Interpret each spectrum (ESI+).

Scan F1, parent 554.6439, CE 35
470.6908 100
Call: Likely inorganic or metal-containing ion. (p = 0.65). RT = 11.0 min

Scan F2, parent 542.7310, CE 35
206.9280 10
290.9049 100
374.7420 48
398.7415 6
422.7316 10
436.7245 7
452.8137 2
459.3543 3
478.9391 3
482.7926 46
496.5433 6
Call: Likely inorganic or metal-containing ion. (p = 0.65). RT = 11.1 min

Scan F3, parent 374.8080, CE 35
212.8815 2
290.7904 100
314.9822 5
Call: Likely inorganic or metal-containing ion. This scan alone may not settle the call. (p = 0.78). RT = 11.2 min

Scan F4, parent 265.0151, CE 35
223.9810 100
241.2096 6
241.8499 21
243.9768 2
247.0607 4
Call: Likely inorganic or metal-containing ion. This scan alone may not settle the call. (p = 0.78). RT = 10.5 min

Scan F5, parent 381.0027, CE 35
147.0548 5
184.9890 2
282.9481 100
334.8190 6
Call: Likely inorganic or metal-containing ion. (p = 0.65). RT = 10.6 min

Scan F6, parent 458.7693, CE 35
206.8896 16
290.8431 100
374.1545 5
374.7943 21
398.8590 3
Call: Likely inorganic or metal-containing ion. (p = 0.65). RT = 11.2 min

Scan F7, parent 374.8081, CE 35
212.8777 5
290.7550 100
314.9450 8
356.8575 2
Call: Likely inorganic or metal-containing ion. (p = 0.65). RT = 11.1 min

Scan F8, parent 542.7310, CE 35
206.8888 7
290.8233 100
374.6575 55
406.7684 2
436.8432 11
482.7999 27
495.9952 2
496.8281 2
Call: Likely inorganic or metal-containing ion. (p = 0.65). RT = 11.1 min

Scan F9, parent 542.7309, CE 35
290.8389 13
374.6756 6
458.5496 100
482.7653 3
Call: Likely inorganic or metal-containing ion. This scan alone may not settle the call. (p = 0.78). RT = 11.1 min

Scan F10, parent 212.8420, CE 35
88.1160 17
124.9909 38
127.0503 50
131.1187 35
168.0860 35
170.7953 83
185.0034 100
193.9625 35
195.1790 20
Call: Losses from the precursor: C3H6 to 170.7953. Formula: undetermined. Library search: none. RT = 10.8 min

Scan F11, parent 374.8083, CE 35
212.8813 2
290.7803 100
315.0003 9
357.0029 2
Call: Likely inorganic or metal-containing ion. (p = 0.65). RT = 11.1 min

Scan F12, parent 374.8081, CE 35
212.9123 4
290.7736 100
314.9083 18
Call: Likely inorganic or metal-containing ion. (p = 0.65). RT = 11.1 min

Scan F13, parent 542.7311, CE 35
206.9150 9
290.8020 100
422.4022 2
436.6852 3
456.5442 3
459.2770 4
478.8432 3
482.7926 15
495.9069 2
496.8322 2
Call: Likely inorganic or metal-containing ion. This scan alone may not settle the call. (p = 0.78). RT = 11.1 min

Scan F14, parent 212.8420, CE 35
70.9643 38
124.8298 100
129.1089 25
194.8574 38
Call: Likely inorganic or metal-containing ion. (p = 0.65). RT = 11.0 min

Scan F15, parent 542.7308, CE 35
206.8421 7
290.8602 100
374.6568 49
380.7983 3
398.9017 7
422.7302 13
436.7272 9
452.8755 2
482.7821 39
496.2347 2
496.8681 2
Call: Likely inorganic or metal-containing ion. This scan alone may not settle the call. (p = 0.78). RT = 11.1 min

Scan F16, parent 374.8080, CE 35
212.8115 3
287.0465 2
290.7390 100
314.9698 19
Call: Likely inorganic or metal-containing ion. This scan alone may not settle the call. (p = 0.78). RT = 11.1 min

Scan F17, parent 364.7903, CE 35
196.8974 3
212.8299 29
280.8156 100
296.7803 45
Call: Likely inorganic or metal-containing ion. (p = 0.65). RT = 10.7 min

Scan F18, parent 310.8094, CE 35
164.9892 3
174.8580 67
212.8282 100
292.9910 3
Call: Likely inorganic or metal-containing ion. (p = 0.65). RT = 10.7 min

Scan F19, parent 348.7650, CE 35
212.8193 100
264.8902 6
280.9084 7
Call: Likely inorganic or metal-containing ion. (p = 0.65). RT = 10.7 min

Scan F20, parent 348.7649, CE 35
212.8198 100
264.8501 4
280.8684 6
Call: Likely inorganic or metal-containing ion. (p = 0.65). RT = 10.6 min

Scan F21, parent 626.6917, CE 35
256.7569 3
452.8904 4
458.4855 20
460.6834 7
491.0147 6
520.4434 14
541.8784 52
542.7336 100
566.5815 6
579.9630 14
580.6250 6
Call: Likely inorganic or metal-containing ion. (p = 0.65). RT = 11.1 min

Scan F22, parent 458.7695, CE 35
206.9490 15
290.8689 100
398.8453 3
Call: Likely inorganic or metal-containing ion. This scan alone may not settle the call. (p = 0.78). RT = 11.1 min

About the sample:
Listed for the study as a whole: Petroselinum crispum, blank sample
MS platform: LTQ-FT (Thermo Fisher Scientific)
Sample: tissue: root; cultivar: Paramount; organism: Petroselinum crispum; treatment: cultivation shelf grown
Dataset: LC-MS analysis of parsley
Repository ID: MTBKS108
